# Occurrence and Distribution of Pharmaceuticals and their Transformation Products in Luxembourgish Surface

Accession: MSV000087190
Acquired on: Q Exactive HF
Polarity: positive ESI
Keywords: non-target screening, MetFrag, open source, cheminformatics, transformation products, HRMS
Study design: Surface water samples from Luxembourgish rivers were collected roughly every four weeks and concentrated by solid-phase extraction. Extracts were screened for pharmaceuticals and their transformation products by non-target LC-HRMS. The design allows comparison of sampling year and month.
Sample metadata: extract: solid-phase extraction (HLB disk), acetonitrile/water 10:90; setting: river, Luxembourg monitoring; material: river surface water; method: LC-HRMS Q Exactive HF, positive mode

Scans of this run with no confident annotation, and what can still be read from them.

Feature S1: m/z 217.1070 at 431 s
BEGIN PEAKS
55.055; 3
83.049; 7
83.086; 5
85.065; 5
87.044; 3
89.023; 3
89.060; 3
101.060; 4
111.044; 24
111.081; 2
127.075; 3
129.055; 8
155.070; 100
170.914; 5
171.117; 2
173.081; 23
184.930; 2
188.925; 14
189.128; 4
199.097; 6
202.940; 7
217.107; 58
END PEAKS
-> Main product ions: 199.097 C10H15O4+, 173.081 C8H13O4+, 155.070 C8H11O3+, 129.055 C6H9O3+, 111.044 C6H7O2+, 83.049 C5H7O+. C10H17O5+; most likely C10H16O5 as [M+H]+. No structure assigned. Estimated probability 0.80.
Structure candidates, most likely first: Lactone G (AA-DEG), O=C1CCCCC(=O)OCCOCCO1 as [M+H]+ (0.21); bis(2-hydroxyethyl) hexanedioate, O=C(CCCCC(=O)OCCO)OCCO as [M+H-H2O]+ (0.06); other (0.73)

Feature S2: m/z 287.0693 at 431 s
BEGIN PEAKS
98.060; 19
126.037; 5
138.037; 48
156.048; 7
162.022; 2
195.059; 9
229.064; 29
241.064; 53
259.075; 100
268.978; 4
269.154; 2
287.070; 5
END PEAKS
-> Precursor loses CO to 259.075, CH2O2 to 241.064. Fragment formulas: 259.075 C10H15N2O4S+, 241.064 C10H13N2O3S+. C11H15N2O5S+; most likely C11H14N2O5S as [M+H]+. No structure assigned. Estimated probability 0.75.

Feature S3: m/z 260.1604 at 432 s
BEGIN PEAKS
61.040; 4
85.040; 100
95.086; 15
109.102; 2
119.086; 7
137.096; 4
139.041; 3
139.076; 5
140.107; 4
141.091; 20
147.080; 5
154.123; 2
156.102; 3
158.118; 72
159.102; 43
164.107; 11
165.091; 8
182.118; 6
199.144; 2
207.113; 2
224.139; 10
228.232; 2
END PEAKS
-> Ranked ion formulas (unconfirmed): C11H22N3O4+ (score 0.56, explains 97%). If right, neutral C11H21N3O4, [M+H]+. Assuming C11H22N3O4+: main product ions: 159.102 C8H15O3+, 158.118 C8H16NO2+, 85.040 C3H5N2O+. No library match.
